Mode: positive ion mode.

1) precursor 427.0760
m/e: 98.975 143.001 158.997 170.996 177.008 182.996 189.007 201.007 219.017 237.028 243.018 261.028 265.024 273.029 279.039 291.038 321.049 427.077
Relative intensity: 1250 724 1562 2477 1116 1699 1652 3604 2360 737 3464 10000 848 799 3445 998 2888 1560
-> Reads as metal adduct ion. Observed at 0.3 min.

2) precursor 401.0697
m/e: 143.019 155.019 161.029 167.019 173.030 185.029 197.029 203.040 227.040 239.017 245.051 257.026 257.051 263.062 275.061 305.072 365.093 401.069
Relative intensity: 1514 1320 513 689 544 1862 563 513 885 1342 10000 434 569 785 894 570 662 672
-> Neutral losses: C6H10O5 to 239.017. Formula candidates: C14H18NaO12+, score 0.21. Observed at 0.3 min.

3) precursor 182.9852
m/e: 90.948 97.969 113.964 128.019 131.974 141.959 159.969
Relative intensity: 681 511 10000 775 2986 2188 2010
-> Reads as inorganic or metal-containing ion. Observed at 0.4 min.

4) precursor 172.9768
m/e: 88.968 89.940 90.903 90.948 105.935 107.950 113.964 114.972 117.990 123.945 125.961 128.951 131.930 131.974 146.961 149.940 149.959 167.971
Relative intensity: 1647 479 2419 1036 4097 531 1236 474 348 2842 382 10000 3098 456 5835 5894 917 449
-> Reads as inorganic or metal-containing ion. Observed at 0.4 min.

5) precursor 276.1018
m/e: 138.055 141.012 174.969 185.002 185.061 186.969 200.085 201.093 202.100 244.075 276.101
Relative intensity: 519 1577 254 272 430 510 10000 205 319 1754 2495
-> Neutral losses: CH4O to 244.075. Formula candidates: C10H18N3O4S+, score 0.41. Observed at 0.4 min.

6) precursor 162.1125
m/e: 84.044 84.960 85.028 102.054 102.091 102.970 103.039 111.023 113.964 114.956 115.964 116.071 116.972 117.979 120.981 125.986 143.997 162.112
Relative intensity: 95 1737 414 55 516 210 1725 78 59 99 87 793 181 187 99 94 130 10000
label: [C4H6NO+ loss of C3H10O2] - [C4H5O2+ loss of C3H11NO] - [C5H12NO+ loss of C2H4O2] - [C4H7O3+ loss of C3H9N] - - - - [C5H10NO2+ loss of C2H6O] - - - - - [C7H16NO3+ (precursor)]
-> Composition C7H16NO3+; not identified further. Observed at 0.4 min.

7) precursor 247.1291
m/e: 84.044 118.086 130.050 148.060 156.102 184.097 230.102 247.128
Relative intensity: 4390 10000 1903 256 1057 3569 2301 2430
label: [C4H6NO+ loss of C6H13NO4] [C5H12NO2+ (*NC(C(=O)O)C(C)C)] [C5H8NO3+ (*C(=O)CCC(N)C(=O)O)] - [C8H14NO2+ loss of C2H5NO3] [C9H14NO3+ loss of CH5NO2] [C10H16NO5+ loss of NH3] [C10H19N2O5+ (precursor)]
-> [M+H]+ of C10H18N2O5, probably gamma-glutamylvaline, CC(C)C(NC(=O)CCC(N)C(=O)O)C(=O)O. Class: Carboxylic acids and derivatives. Observed at 0.5 min.
Chance of each structure for C10H18N2O5 [M+H]+: gamma-glutamylvaline, CC(C)C(NC(=O)CCC(N)C(=O)O)C(=O)O (0.72) | 2-amino-5-[[(1S)-1-carboxybutyl]amino]-5-oxopentanoic acid, CCCC(NC(=O)CCC(N)C(=O)O)C(=O)O (0.08) | other (0.20)

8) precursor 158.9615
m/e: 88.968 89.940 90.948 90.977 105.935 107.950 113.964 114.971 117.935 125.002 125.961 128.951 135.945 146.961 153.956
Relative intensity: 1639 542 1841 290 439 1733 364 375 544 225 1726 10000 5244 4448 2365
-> Reads as inorganic or metal-containing ion. Observed at 0.5 min.

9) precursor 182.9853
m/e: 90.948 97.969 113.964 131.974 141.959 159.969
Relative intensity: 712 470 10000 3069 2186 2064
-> Reads as inorganic or metal-containing ion. Observed at 0.8 min.

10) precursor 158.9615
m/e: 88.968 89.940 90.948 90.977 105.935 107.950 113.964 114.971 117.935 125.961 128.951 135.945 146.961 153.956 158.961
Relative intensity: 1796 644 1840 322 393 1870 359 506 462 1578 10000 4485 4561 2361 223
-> Reads as inorganic or metal-containing ion. Observed at 0.9 min.

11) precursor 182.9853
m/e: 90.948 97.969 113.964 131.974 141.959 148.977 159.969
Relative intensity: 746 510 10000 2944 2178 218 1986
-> Reads as inorganic or metal-containing ion. Observed at 1.1 min.

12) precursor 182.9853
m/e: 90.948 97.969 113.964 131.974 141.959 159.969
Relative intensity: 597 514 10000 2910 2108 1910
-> Reads as inorganic or metal-containing ion. Observed at 1.6 min.

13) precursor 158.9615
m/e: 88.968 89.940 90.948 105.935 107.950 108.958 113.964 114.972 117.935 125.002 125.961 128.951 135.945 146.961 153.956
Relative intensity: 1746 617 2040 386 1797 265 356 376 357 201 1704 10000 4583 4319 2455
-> Reads as inorganic or metal-containing ion. Observed at 1.8 min.

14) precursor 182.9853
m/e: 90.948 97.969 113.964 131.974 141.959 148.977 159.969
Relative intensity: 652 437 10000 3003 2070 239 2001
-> Reads as inorganic or metal-containing ion. Observed at 2.2 min.

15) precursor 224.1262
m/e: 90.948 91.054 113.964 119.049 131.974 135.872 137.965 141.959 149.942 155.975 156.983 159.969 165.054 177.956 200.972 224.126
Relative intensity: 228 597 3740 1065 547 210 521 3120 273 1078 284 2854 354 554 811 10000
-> Reads as inorganic or metal-containing ion. Observed at 3.0 min.

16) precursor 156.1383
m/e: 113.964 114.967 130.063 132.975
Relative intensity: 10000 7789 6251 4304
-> Ion formula probably C9H18NO+. A better scan would help confirm this. Observed at 3.0 min.

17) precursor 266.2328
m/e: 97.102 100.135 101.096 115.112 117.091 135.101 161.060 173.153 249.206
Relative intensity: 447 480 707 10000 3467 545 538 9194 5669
label: [C7H13+ loss of C6H19NO4] - [C6H13O+ loss of C7H19NO3] [C7H15O+ (*C(C)COCCCC)] [C6H13O2+ (*CC(C)OCC(C)O)] [C6H15O3+ (*OCC(C)OCC(C)O)] - [C10H21O2+ (*C(C)COC(C)COCCCC)] [C13H29O4+ loss of NH3]
-> [M+NH4]+ of C13H28O4, probably Tri(propylene glycol) butyl ether, CCCCOCC(C)OCC(C)OCC(C)O. Class: Organooxygen compounds. Observed at 3.8 min.
Chance of each structure for C13H28O4 [M+NH4]+: Tri(propylene glycol) butyl ether, CCCCOCC(C)OCC(C)OCC(C)O (0.71) | 3-[3-(3-butoxypropoxy)propoxy]propan-1-ol, CCCCOCCCOCCCOCCCO (0.08) | other (0.21)

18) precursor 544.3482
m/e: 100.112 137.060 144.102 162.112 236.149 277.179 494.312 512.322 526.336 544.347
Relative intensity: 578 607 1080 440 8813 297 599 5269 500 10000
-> Neutral losses: CH4O to 512.322. Formula candidates: C28H50NO9+, score 0.86. Top candidate: [M+H]+ of C28H49NO9. If C28H50NO9+: fragment formulas: 526.336 C28H48NO8+, 512.322 C27H46NO8+, 494.312 C27H44NO7+, 236.149 C10H22NO5+, 162.112 C7H16NO3+, 144.102 C7H14NO2+, 137.060 C8H9O2+, 100.112 C6H14N+. Observed at 3.8 min.

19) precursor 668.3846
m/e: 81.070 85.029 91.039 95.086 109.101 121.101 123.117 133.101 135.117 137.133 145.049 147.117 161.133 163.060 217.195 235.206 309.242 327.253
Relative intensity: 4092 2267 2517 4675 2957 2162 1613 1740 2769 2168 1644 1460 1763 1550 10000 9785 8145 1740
label: [C6H9+] [C4H5O2+] [C3H7O3+] [C7H11+] [C8H13+] [C9H13+] [C9H15+] [C10H13+] [C10H15+] [C10H17+] [C6H9O4+] [C11H15+] [C12H17+] [C6H11O5+] [C16H25+] [C16H27O+] [C19H33O3+] [C19H35O4+]
-> Ion formula probably C31H58NO14+. Observed at 4.2 min.

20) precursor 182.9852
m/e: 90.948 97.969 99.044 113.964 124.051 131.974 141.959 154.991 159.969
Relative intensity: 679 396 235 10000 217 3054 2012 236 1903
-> Reads as inorganic or metal-containing ion. Observed at 4.2 min.

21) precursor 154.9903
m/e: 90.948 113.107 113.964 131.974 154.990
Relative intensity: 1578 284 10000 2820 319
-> Reads as iron adduct ion (FeC4H7N2O+). Observed at 4.2 min.

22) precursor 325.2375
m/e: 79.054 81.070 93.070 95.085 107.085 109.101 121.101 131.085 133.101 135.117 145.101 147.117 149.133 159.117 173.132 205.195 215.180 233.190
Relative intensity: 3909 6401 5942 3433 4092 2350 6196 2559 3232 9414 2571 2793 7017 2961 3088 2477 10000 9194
label: [C6H7+] [C6H9+] [C7H9+] [C7H11+] [C8H11+] [C8H13+] [C9H13+] [C10H11+ loss of C9H22O4] [C10H13+ loss of C9H20O4] [C10H15+ loss of C9H18O4] [C11H13+ loss of C8H20O4] [C11H15+ loss of C8H18O4] [C11H17+ loss of C8H16O4] [C12H15+ loss of C7H18O4] [C13H17+ loss of C6H16O4] [C15H25+ loss of C4H8O4] [C16H23+ loss of C3H10O4] [C16H25O+ loss of C3H8O3]
-> Likely the lipid MG 16:3 (C19H32O4, [M+H]+). Observed at 4.4 min.

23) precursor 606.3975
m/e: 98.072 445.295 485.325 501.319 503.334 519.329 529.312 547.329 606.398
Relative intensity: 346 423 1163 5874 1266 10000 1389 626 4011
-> Formula candidates: C32H57NNaO8+, score 0.15. Observed at 4.5 min.

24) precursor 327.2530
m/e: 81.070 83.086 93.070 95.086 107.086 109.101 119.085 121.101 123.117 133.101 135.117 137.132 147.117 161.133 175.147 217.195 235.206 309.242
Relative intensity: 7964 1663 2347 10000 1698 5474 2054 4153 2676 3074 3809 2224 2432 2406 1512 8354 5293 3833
label: [C6H9+] [C6H11+] [C7H9+] [C7H11+] [C8H11+] [C8H13+] [C9H11+] [C9H13+] [C9H15+] [C10H13+ loss of C9H22O4] [C10H15+ loss of C9H20O4] [C10H17+ loss of C9H18O4] [C11H15+ loss of C8H20O4] [C12H17+ loss of C7H18O4] [C13H19+ loss of C6H16O4] [C16H25+ loss of C3H10O4] [C16H27O+ loss of C3H8O3] [C19H33O3+ loss of H2O]
-> Tentatively the lipid MG 16:2 (C19H34O4, [M+H]+). Observed at 4.5 min.

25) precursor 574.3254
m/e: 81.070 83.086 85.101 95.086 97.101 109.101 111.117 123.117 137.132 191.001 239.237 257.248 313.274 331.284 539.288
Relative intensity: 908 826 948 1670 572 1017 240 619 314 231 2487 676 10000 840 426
label: [C6H9+] [C6H11+] [C6H13+] [C7H11+] [C7H13+] [C8H13+] - [C9H15+] - - [C16H31O+] [C16H33O2+] [C19H37O3+] [C19H39O4+] [C25H47O10S+ loss of H2O + NH3]
-> Tentatively the lipid SQMG 16:0 (C25H48O11S, [M+NH4]+). Observed at 4.7 min.

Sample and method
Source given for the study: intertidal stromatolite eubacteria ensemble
MS platform: Q Exactive
Preparation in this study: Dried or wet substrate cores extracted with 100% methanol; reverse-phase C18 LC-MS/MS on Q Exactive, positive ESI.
Run details: setting: Middle of pool; method: C18 reverse phase, positive ESI, Q Exactive; extract: methanol (100%); core depth: top; material: stromatolite substrate core; time: day 1
Title: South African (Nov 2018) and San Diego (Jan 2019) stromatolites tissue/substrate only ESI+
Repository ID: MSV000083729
